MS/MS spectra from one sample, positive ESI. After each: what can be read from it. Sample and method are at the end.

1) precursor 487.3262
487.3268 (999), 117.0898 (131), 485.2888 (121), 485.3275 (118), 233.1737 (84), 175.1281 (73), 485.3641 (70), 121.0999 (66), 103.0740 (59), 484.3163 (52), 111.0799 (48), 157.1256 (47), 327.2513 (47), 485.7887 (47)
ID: No confident formula. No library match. RT = 367 s

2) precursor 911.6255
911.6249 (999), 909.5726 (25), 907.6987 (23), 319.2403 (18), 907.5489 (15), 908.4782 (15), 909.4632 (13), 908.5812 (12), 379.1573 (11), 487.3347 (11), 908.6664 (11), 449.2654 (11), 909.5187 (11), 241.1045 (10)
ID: Best ion formula, uncertain: C45H92NaO16+. Another ion of the same compound would help confirm this. RT = 368 s

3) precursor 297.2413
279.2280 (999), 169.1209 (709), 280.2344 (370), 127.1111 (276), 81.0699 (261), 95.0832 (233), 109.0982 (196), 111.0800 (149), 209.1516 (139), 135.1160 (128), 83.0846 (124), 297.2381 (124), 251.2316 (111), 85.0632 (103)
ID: Composition C18H33O3+; not identified further. A better scan would help confirm this. RT = 369 s

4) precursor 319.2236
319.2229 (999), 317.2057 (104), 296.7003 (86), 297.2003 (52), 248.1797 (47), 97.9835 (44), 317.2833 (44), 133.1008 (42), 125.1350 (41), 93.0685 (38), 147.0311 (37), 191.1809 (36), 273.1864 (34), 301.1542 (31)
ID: Composition C18H32NaO3+; not identified further. Another ion of the same compound would help confirm this. RT = 369 s

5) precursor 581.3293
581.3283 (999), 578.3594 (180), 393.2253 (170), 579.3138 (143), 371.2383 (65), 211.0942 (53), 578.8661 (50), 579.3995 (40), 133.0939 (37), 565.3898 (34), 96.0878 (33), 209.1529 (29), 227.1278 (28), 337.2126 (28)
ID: Composition C29H50NaO10+; not identified further. A better scan would help confirm this. RT = 369 s

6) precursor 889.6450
175.1319 (999, C9H19O3+), 291.2155 (385, C15H31O5+), 117.0903 (365, C6H13O2+), 349.2612 (247), 407.3016 (242), 233.1725 (205), 889.6505 (162, C45H93O16+ (precursor)), 523.3864 (145), 887.5066 (122), 176.1369 (104), 234.1901 (102), 886.5846 (98), 887.5764 (94), 115.0760 (78, C6H11O2+)
ID: Best ion formula, uncertain: C45H93O16+. (p = 0.74). RT = 370 s.
Chance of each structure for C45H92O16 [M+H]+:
- CC(O)COC(C)COC(C)COC(C)COC(C)COC(C)COC(C)COC(C)COC(C)COC(C)COC(C)COC(C)COC(C)COC(C)COC(C)CO, p=0.17
- none of these, p=0.83

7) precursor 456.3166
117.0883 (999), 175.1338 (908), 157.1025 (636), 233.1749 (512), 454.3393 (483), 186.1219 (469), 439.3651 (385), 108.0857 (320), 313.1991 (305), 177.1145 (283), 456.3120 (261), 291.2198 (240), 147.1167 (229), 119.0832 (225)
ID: Best ion formula, uncertain: C21H46NO9+. A better scan would help confirm this. Much of the strong signal is not assigned to this ion. RT = 370 s

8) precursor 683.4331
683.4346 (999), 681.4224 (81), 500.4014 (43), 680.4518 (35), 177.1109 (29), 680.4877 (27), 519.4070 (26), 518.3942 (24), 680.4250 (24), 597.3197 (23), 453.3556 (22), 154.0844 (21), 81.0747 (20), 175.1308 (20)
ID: Best ion formula, uncertain: C37H63O11+. A better scan would help confirm this. RT = 372 s

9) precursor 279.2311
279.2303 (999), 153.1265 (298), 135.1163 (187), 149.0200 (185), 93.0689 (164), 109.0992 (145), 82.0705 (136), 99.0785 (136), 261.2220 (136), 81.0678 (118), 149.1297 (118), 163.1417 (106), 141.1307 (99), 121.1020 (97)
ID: Composition C18H31O2+; not identified further. RT = 373 s

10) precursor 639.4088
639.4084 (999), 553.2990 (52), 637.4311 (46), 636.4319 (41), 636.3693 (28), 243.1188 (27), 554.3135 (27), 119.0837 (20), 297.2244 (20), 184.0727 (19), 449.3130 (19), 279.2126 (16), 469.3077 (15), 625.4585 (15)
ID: No confident formula. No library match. RT = 373 s

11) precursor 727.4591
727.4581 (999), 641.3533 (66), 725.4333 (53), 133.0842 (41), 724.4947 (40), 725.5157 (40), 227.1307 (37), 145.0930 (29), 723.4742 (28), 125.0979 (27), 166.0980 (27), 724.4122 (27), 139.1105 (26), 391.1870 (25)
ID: Best ion formula, uncertain: C39H67O12+. A better scan would help confirm this. RT = 373 s

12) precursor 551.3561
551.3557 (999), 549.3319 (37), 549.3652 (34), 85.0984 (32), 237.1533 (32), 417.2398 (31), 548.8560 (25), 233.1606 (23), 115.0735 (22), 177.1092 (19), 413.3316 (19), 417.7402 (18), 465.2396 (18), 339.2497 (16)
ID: Best ion formula, uncertain: C29H52NaO8+. Another ion of the same compound would help confirm this. RT = 374 s

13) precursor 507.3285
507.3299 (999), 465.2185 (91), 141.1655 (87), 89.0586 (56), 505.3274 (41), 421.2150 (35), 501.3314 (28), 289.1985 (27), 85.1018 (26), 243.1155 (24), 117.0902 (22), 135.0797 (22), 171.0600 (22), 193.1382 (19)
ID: Composition C27H48NaO7+; not identified further. Another ion of the same compound would help confirm this. RT = 375 s

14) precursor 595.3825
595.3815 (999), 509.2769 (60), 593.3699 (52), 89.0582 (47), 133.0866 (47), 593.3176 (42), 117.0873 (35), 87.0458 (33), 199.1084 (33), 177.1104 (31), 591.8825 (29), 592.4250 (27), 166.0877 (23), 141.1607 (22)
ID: Best ion formula, uncertain: C33H55O9+. A better scan would help confirm this. RT = 375 s

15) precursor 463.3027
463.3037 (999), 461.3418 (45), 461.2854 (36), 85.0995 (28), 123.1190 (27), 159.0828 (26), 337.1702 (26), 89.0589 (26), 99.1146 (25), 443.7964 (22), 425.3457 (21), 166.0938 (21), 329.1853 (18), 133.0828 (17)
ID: Best ion formula, uncertain: C25H44NaO6+. Another ion of the same compound would help confirm this. RT = 376 s

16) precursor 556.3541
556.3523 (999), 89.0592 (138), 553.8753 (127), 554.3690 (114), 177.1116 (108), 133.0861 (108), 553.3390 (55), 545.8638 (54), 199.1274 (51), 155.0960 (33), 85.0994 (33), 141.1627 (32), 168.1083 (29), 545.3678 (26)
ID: Low-mass fragments fit 133.0861 C6H13O3+, 89.0592 C4H9O2+. No confident formula. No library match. RT = 377 s

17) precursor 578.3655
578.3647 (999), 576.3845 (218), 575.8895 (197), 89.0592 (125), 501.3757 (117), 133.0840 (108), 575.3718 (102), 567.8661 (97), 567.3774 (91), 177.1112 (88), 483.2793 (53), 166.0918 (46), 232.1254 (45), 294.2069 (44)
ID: Low-mass fragments fit 89.0592 C4H9O2+. No confident formula. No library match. RT = 377 s

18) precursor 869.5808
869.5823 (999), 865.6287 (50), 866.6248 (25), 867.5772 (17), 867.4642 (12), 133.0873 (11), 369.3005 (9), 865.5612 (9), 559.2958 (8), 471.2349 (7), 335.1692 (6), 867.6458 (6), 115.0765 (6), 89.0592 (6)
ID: Best ion formula, uncertain: C42H86NaO16+. Another ion of the same compound would help confirm this. RT = 378 s

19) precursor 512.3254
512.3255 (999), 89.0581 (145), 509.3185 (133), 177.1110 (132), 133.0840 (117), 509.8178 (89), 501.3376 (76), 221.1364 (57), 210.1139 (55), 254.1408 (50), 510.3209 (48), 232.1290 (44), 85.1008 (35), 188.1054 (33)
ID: Low-mass fragments fit 85.1008 C6H13+. No confident formula. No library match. RT = 379 s

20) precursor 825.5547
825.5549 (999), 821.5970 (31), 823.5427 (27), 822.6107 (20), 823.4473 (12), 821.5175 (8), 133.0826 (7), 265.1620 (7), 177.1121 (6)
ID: Best ion formula, uncertain: C40H82NaO15+. Another ion of the same compound would help confirm this. RT = 379 s

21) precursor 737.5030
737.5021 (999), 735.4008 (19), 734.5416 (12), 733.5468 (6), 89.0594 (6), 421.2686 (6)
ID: Best ion formula, uncertain: C36H74NaO13+. A better scan would help confirm this. RT = 379 s

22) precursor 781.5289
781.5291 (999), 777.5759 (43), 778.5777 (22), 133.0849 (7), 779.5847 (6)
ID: Best ion formula, uncertain: C38H78NaO14+. Another ion of the same compound would help confirm this. RT = 381 s

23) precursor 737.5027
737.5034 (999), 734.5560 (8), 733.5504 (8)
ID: Best ion formula, uncertain: C36H74NaO13+. A better scan would help confirm this. RT = 381 s

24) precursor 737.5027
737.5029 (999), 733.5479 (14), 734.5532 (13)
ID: Best ion formula, uncertain: C36H74NaO13+. A better scan would help confirm this. RT = 382 s

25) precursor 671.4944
671.4925 (999, C34H71O12+ (precursor)), 133.0840 (682), 89.0588 (603, C4H9O2+), 177.1115 (477, C8H17O4+), 257.2463 (351, C16H33O2+), 301.2741 (207, C18H37O3+), 503.3050 (186, C22H47O12+), 221.1375 (135, C10H21O5+), 309.1886 (115), 265.1658 (86), 353.2155 (85, C16H33O8+), 117.0907 (81, C6H13O2+), 213.2199 (79, C14H29O+), 169.1923 (75)
ID: Likely formula C34H70O12 ([M+H]+, ion C34H71O12+). (p = 0.96). RT = 383 s.
Chance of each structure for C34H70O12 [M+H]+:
- CCCCCCCCCCCCOCCOCCOCCOCCOCCOCCOCCOCCOCCOCCOCCO, p=0.45
- none of these, p=0.55

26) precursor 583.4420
583.4429 (999, C30H63O10+ (precursor)), 133.0848 (759, C6H13O3+), 89.0590 (643, C4H9O2+), 177.1111 (515, C8H17O4+), 257.2460 (323, C16H33O2+), 301.2741 (223, C18H37O3+), 415.2539 (216, C18H39O10+), 221.1376 (177, C10H21O5+), 213.2196 (132), 265.1627 (101), 85.1000 (84, C6H13+), 117.0899 (82, C6H13O2+), 169.1930 (80), 178.1121 (66)
ID: Tentatively Polidocanol, CCCCCCCCCCCCOCCOCCOCCOCCOCCOCCOCCOCCOCCO or a related isomer (C30H62O10, [M+H]+). Class: Organooxygen compounds. (p = 0.58). RT = 385 s.
Chance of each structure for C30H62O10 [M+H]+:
- Polidocanol, CCCCCCCCCCCCOCCOCCOCCOCCOCCOCCOCCOCCOCCO, p=0.58
- none of these, p=0.42

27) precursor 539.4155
539.4158 (999, C28H59O9+ (precursor)), 133.0847 (779, C6H13O3+), 89.0590 (772, C4H9O2+), 177.1110 (481, C8H17O4+), 257.2461 (356, C16H33O2+), 371.2271 (296, C16H35O9+), 301.2728 (193, C18H37O3+), 221.1373 (168, C10H21O5+), 213.2201 (142, C14H29O+), 169.1948 (113, C12H25+), 85.0997 (98), 283.1750 (91, C12H27O7+), 117.0903 (90, C6H13O2+), 265.1639 (83, C12H25O6+)
ID: Tentatively Octaethylene glycol monododecyl ether, CCCCCCCCCCCCOCCOCCOCCOCCOCCOCCOCCOCCO or a related isomer (C28H58O9, [M+H]+). Class: Organooxygen compounds. (p = 0.51). RT = 385 s.
Chance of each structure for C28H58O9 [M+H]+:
- Octaethylene glycol monododecyl ether, CCCCCCCCCCCCOCCOCCOCCOCCOCCOCCOCCOCCO, p=0.51
- none of these, p=0.49

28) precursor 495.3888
89.0585 (999), 133.0847 (920, C6H13O3+), 495.3886 (888, C26H55O8+ (precursor)), 177.1115 (494, C8H17O4+), 327.2007 (490, C14H31O8+), 257.2462 (322, C16H33O2+), 85.1008 (213, C6H13+), 213.2206 (192, C14H29O+), 301.2720 (189, C18H37O3+), 169.1942 (148, C12H25+), 221.1384 (132, C10H21O5+), 99.1154 (94), 239.1507 (82), 117.0904 (81, C6H13O2+)
ID: Likely formula C26H54O8 ([M+H]+, ion C26H55O8+). (p = 0.98). RT = 386 s.
Chance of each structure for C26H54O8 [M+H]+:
- Dodecylheptaglycol, CCCCCCCCCCCCOCCOCCOCCOCCOCCOCCOCCO, p=0.48
- none of these, p=0.52

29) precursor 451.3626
451.3617 (999, C24H51O7+ (precursor)), 89.0588 (930), 133.0848 (792), 283.1760 (424), 177.1105 (394), 257.2469 (218, C16H33O2+), 85.0999 (162), 301.2741 (138, C18H37O3+), 169.1946 (121, C12H25+), 213.2216 (75, C14H29O+), 407.3373 (74, C22H47O6+), 99.1163 (74, C7H15+), 195.1220 (66, C8H19O5+), 221.1381 (63)
ID: Tentatively Hexaethylene glycol monododecyl ether, CCCCCCCCCCCCOCCOCCOCCOCCOCCOCCO or a related isomer (C24H50O7, [M+H]+). (p = 0.54). RT = 387 s.
Chance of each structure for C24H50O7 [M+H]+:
- Hexaethylene glycol monododecyl ether, CCCCCCCCCCCCOCCOCCOCCOCCOCCOCCO, p=0.54
- none of these, p=0.46
